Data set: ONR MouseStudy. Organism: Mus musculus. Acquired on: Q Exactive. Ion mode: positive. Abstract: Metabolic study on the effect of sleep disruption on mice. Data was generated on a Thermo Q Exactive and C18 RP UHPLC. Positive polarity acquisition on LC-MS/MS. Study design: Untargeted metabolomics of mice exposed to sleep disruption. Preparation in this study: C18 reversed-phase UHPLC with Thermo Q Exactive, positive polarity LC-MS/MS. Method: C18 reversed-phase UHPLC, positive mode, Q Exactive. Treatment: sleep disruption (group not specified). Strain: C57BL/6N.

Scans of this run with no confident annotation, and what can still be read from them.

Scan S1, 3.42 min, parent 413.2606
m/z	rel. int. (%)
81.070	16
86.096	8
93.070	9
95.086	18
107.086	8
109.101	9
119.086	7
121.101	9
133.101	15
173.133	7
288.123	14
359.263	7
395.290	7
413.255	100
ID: Fragments with one fitting formula: 173.133 C13H17+, 133.101 C10H13+, 121.101 C9H13+, 119.086 C9H11+, 109.101 C8H13+, 107.086 C8H11+, 95.086 C7H11+, 93.070 C7H9+, 86.096 C5H12N+, 81.070 C6H9+.

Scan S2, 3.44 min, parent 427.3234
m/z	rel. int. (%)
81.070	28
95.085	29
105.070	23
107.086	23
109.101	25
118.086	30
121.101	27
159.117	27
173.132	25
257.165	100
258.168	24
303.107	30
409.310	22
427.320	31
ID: Fragments with one fitting formula: 173.132 C13H17+, 159.117 C12H15+, 121.101 C9H13+, 118.086 C5H12NO2+, 109.101 C8H13+, 107.086 C8H11+, 105.070 C8H9+, 95.085 C7H11+, 81.070 C6H9+.

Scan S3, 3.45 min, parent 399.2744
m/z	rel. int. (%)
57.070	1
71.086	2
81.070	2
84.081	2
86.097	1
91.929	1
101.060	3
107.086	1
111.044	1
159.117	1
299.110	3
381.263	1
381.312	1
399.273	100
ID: Neutral losses: H2O to 381.263. Fragments with one fitting formula: 159.117 C12H15+, 111.044 C6H7O2+, 107.086 C8H11+, 86.097 C5H12N+, 84.081 C5H10N+, 81.070 C6H9+, 71.086 C5H11+, 57.070 C4H9+.

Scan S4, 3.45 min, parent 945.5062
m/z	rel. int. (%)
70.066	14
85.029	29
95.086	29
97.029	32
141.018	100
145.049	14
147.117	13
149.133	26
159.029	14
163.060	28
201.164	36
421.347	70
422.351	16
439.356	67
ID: Fragments with one fitting formula: 149.133 C11H17+, 147.117 C11H15+, 97.029 C5H5O2+, 95.086 C7H11+, 85.029 C4H5O2+, 70.066 C4H8N+.

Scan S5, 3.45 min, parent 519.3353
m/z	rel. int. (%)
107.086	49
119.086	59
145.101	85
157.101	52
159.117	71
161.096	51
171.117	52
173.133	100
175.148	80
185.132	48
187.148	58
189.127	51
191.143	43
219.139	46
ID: Fragments with one fitting formula: 173.133 C13H17+, 171.117 C13H15+, 159.117 C12H15+, 157.101 C12H13+, 145.101 C11H13+, 119.086 C9H11+, 107.086 C8H11+.

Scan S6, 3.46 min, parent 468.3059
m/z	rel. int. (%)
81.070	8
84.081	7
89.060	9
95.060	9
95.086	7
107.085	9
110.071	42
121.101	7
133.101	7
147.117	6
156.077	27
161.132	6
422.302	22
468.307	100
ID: Ion C24H42N3O6+, likely [M+H]+ of C24H41N3O6; structure open. Estimated probability 0.74.
Annotated peaks: m/z 81.070 C6H9+; m/z 84.081 C5H10N+; m/z 95.060 C5H7N2+; m/z 95.086 C7H11+; m/z 107.085 C8H11+; m/z 110.071 C5H8N3+; m/z 121.101 C9H13+; m/z 133.101 C10H13+; m/z 147.117 C11H15+; m/z 156.077 C6H10N3O2+; m/z 161.132 C12H17+; m/z 422.302 C23H40N3O4+ (loss of CH2O2); m/z 468.307 precursor
Chance of each structure for C24H41N3O6 [M+H]+: CCCCCCCCC1OOC(CCCCCCCC(=O)NC(Cc2cnc[nH]2)C(=O)O)O1 (in silico) (0.11); other (0.89)

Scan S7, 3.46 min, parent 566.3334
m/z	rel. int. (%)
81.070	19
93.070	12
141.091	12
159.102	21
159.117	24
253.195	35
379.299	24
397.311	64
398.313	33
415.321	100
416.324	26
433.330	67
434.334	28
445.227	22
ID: Best ion formula, uncertain: C27H52NO9S+.

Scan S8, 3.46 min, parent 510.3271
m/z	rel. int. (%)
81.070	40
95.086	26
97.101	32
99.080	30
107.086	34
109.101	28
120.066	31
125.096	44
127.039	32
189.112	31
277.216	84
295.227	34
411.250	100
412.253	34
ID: Ion formula C24H48NO10+; adduct and structure open. Estimated probability 0.90.
Annotated peaks: m/z 81.070 C6H9+; m/z 95.086 C7H11+; m/z 97.101 C7H13+; m/z 99.080 C6H11O+; m/z 107.086 C8H11+; m/z 109.101 C8H13+; m/z 125.096 C8H13O+; m/z 127.039 C6H7O3+; m/z 189.112 C9H17O4+; m/z 277.216 C18H29O2+

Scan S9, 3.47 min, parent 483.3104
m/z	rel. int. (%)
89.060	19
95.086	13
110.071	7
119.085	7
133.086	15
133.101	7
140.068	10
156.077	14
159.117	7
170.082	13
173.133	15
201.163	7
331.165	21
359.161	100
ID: Best ion formula, uncertain: C30H43O5+. This scan alone may not settle the call. Much of the strong signal is not assigned to this ion.

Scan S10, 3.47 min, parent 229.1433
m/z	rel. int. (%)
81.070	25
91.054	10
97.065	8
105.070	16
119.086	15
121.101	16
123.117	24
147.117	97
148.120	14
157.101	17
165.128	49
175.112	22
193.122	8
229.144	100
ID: Likely the lipid FA 12:2;O2 (C12H20O4, [M+H]+). Estimated probability 0.77.
Annotated peaks: m/z 81.070 C6H9+; m/z 91.054 C7H7+; m/z 97.065 C6H9O+; m/z 105.070 C8H9+; m/z 119.086 C9H11+; m/z 121.101 C9H13+; m/z 123.117 C9H15+; m/z 147.117 C11H15+ (loss of CH6O4); m/z 157.101 C12H13+ (loss of H8O4); m/z 165.128 C11H17O+ (loss of CH2O2 + H2O); m/z 175.112 C12H15O+ (loss of 3 H2O); m/z 193.122 C12H17O2+ (loss of 2 H2O); m/z 229.144 precursor

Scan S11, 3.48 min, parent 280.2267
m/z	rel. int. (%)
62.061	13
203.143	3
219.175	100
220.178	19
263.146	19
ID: Tentative formulas, best first: C17H30NO2+ (43% of fragment height).

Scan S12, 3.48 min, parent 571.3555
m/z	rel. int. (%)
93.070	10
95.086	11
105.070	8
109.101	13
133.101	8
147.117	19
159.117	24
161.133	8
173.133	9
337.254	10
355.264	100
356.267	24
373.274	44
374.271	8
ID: Fragments with one fitting formula: 173.133 C13H17+, 161.133 C12H17+, 159.117 C12H15+, 147.117 C11H15+, 133.101 C10H13+, 109.101 C8H13+, 105.070 C8H9+, 95.086 C7H11+, 93.070 C7H9+.

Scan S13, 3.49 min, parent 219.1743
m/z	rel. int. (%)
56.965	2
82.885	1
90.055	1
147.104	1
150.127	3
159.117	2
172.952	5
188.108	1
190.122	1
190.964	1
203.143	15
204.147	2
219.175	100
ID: Best ion formula, uncertain: C15H23O+. Estimated probability 0.81.
Annotated peaks: m/z 159.117 C12H15+ (loss of C3H8O); m/z 203.143 C14H19O+ (loss of CH4); m/z 219.175 precursor
Chance of each structure for C15H22O [M+H]+: C=C(C)C1C2CC(C)(C2=O)C2CCC(C)C12 (0.10); 2,2,3,4,5,6,7-heptamethyl-4H-1-benzofuran, CC1=C2OC(C)(C)C(C)=C2C(C)C(C)=C1C (0.05); other (0.85)

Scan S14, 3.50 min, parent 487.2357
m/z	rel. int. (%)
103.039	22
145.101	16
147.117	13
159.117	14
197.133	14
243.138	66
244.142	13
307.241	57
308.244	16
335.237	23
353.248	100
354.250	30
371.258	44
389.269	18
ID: Ion C24H39O8S+, likely [M+H]+ of C24H38O8S; structure open. Estimated probability 0.93.
Annotated peaks: m/z 103.039 C4H7O3+; m/z 145.101 C11H13+; m/z 147.117 C11H15+; m/z 159.117 C12H15+; m/z 197.133 C15H17+; m/z 243.138 C16H19O2+; m/z 307.241 C23H31+; m/z 389.269 C24H37O4+ (loss of H2O4S)

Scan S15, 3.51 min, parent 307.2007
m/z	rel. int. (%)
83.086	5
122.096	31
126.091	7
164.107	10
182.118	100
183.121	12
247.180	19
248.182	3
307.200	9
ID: Best ion formula, uncertain: C17H27N2O3+. Estimated probability 0.51.
Annotated peaks: m/z 83.086 C6H11+; m/z 122.096 C8H12N+; m/z 126.091 C7H12NO+; m/z 164.107 C10H14NO+; m/z 182.118 C10H16NO2+; m/z 247.180 C15H23N2O+ (loss of C2H4O2); m/z 307.200 precursor
